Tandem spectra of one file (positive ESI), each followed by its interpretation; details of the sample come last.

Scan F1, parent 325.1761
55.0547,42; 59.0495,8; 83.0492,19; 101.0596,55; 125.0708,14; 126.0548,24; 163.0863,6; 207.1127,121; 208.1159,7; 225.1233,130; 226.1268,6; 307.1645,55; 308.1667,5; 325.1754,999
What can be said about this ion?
Ion formula probably C16H25N2O5+. A better scan would help confirm this. Retention 144 s.
Fragment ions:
  55.0547: C4H7+
  59.0495: C3H7O+
  83.0492: C5H7O+
  101.0596: C5H9O2+
  125.0708: C6H9N2O+
  126.0548: C6H8NO2+
  163.0863: C9H11N2O+
  207.1127: C11H15N2O2+
  225.1233: C11H17N2O3+
  307.1645: C16H23N2O4+ loss of H2O
  325.1754: C16H25N2O5+ precursor

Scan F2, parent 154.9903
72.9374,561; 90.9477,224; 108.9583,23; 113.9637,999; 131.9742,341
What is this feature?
Likely inorganic or metal-containing ion. Retention 150 s.

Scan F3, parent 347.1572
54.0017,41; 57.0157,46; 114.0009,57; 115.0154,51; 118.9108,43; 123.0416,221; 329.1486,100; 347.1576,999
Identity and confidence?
Ion formula probably C16H24N2NaO5+. Retention 145 s.

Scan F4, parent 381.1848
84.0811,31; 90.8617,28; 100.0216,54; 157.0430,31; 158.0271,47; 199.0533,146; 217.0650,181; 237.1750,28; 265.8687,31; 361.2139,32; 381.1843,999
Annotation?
Fragments with one fitting formula: 84.0811 C5H10N+. Tentative formulas, best first: C19H29N2O4S+ (score 0.13, explains 70%). Retention 137 s.

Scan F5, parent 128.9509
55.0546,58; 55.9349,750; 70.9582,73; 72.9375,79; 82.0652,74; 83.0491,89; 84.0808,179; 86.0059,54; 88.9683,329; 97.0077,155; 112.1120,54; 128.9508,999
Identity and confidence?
Likely inorganic or metal-containing ion. Retention 151 s.

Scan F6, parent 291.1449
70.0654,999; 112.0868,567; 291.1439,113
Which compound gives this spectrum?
Ion formula probably C14H19N4O3+. A better scan would help confirm this. Retention 141 s.
Fragment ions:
  70.0654: C4H8N+
  112.0868: C5H10N3+
  291.1439: C14H19N4O3+ precursor

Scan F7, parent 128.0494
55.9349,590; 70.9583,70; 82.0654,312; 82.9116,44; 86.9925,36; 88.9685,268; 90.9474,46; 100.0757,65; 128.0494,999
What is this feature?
Composition C9H6N+; not identified further. This ion alone may not settle the call. Some main peaks are unassigned, so the spectrum may be mixed. Retention 140 s.

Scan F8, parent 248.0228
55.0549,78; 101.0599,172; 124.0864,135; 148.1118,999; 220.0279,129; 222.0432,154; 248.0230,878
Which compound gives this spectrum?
Reads as calcium adduct ion (CaC10H10NO4+). A better scan would help confirm this. Retention 144 s.

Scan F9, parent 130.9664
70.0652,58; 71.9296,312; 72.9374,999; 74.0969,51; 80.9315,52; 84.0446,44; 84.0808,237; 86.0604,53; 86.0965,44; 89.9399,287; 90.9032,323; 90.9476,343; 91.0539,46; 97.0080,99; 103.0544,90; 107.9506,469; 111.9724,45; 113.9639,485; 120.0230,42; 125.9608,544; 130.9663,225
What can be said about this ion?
Likely inorganic or metal-containing ion. Retention 141 s.

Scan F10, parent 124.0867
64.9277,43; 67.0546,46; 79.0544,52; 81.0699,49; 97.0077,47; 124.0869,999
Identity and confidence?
C6H10N3+; most likely C6H9N3 as [M+H]+. No structure assigned. Retention 144 s.

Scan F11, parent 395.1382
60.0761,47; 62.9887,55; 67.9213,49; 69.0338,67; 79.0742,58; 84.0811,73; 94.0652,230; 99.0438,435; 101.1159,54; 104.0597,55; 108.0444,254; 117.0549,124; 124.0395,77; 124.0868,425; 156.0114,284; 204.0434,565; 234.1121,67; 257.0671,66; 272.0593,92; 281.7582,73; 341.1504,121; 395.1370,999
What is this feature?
Fragments with one fitting formula: 124.0868 C6H10N3+, 124.0395 C6H6NO2+, 117.0549 C5H9O3+, 108.0444 C6H6NO+, 99.0438 C5H7O2+, 94.0652 C6H8N+, 84.0811 C5H10N+, 69.0338 C4H5O+. Tentative formulas, best first: C17H23N4O5S+ (score 0.42, explains 76%). Retention 147 s.

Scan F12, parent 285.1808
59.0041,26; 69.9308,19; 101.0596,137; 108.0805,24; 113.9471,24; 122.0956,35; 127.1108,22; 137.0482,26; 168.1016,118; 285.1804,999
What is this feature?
Composition C14H25N2O4+; not identified further. Class: Carboxylic acids and derivatives. A better scan would help confirm this. Retention 138 s.
Fragment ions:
  101.0596: C5H9O2+
  108.0805: C7H10N+
  122.0956: C8H12N+
  127.1108: C8H15O+
  168.1016: C9H14NO2+
  285.1804: C14H25N2O4+ precursor

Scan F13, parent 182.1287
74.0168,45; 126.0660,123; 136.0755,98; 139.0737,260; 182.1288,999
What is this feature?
Ion formula probably C9H16N3O+. Retention 145 s.
Fragment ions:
  126.0660: C5H8N3O+ loss of C4H8
  136.0755: C8H10NO+ loss of CH6N2
  139.0737: C6H9N3O+•
  182.1288: C9H16N3O+ precursor

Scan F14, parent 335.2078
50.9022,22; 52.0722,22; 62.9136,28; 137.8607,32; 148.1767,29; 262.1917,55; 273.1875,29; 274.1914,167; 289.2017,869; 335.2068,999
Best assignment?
Mass differences fit CH2O2 to 289.2017. Tentative formulas, best first: C17H27N4O3+ (score 0.77, explains 61%). Top candidate: [M+H]+ of C17H26N4O3. Assuming C17H27N4O3+: assigned ions: 289.2017 C16H25N4O+, 274.1914 C16H24N3O+, 262.1917 C15H24N3O+. Retention 139 s.

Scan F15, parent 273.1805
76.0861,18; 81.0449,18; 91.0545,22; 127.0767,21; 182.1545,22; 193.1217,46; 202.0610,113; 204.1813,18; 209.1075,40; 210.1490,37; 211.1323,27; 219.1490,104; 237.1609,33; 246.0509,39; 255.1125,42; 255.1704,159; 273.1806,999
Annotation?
C13H25N2O4+; most likely C13H24N2O4 as [M+H]+. No structure assigned. Retention 146 s.
Fragment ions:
  81.0449: C4H5N2+
  91.0545: C7H7+
  182.1545: C11H20NO+ loss of C2H5NO3
  193.1217: C12H17O2+ loss of CH8N2O2
  210.1490: C12H20NO2+ loss of CH5NO2
  211.1323: C12H19O3+ loss of CH6N2O
  219.1490: C13H19N2O+ loss of 3 H2O
  255.1704: C13H23N2O3+ loss of H2O
  273.1806: C13H25N2O4+ precursor

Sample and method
Source: Mus musculus
Mass spectrometer: Q Exactive
Time: day 48
Latitude and longitude as deposited: 40.10 N, 107.25 W
Treatment: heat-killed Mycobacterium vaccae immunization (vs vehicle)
Social defeat: SD
Strain: C57BL/6N
Setting: normal light:dark cycle
Material: feces
Method: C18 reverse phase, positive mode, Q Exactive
Title: ONR Primary - Stool
Repository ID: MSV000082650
